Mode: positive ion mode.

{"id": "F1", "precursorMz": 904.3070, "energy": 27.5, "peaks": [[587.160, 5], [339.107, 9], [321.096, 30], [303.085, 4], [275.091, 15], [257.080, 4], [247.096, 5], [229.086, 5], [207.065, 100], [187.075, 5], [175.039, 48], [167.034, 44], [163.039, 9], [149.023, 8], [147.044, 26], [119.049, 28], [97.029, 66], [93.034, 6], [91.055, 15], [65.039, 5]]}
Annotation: C39H54NO23+; most likely C39H50O23 as [M+NH4]+. No structure assigned. Class: Cinnamic acids and derivatives. (p = 0.84).
Annotated peaks: 65.039 = C5H5+; 91.055 = C7H7+; 93.034 = C6H5O+; 97.029 = C5H5O2+; 119.049 = C8H7O+; 147.044 = C9H7O2+; 149.023 = C8H5O3+; 163.039 = C9H7O3+; 167.034 = C8H7O4+; 175.039 = C10H7O3+; 187.075 = C12H11O2+; 207.065 = C11H11O4+; 229.086 = C14H13O3+; 247.096 = C14H15O4+; 257.080 = C15H13O4+; 275.091 = C15H15O5+; 321.096 = C16H17O7+; 339.107 = C16H19O8+; 587.160 = C25H31O16+

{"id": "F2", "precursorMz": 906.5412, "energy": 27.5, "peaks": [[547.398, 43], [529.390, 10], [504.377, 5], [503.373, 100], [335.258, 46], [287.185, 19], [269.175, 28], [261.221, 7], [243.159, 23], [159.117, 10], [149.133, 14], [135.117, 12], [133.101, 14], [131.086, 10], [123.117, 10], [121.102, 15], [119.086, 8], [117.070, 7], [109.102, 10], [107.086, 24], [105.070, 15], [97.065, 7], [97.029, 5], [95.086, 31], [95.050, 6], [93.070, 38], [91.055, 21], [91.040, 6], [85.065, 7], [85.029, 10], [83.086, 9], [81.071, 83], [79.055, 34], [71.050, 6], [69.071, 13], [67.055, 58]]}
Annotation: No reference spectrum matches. Formula: undetermined. Fragments with one fitting formula: 159.117 C12H15+, 149.133 C11H17+, 135.117 C10H15+, 133.101 C10H13+, 131.086 C10H11+, 123.117 C9H15+, 121.102 C9H13+, 119.086 C9H11+, 117.070 C9H9+, 109.102 C8H13+, 107.086 C8H11+, 105.070 C8H9+, 97.065 C6H9O+, 97.029 C5H5O2+, 95.086 C7H11+, 95.050 C6H7O+, 93.070 C7H9+, 91.055 C7H7+, 91.040 C3H7O3+, 85.065 C5H9O+, 85.029 C4H5O2+, 81.071 C6H9+, 79.055 C6H7+. Often a marker: 91.055 (benzyl or tropylium); isomers are possible.

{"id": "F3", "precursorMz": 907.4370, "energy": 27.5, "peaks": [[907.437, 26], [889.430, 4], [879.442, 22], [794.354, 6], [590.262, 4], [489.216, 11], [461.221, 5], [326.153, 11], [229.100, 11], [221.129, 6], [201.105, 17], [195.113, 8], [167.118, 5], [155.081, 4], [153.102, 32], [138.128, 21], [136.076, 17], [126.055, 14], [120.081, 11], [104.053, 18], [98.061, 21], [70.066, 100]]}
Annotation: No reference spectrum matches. Formula: undetermined. Neutral losses: CO to 879.442. Fragments with one fitting formula: 153.102 C8H13N2O+, 138.128 C9H16N+, 136.076 C8H10NO+, 126.055 C6H8NO2+, 120.081 C8H10N+, 98.061 C5H8NO+. Often a marker: 136.076 (tyrosine immonium); isomers are possible.

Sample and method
Species named by the depositors: Leonurus japonicus
MS platform: Q Exactive
Data set: Reference metabolome of Leonurus japonicus, several tissues, redundant spectra removed
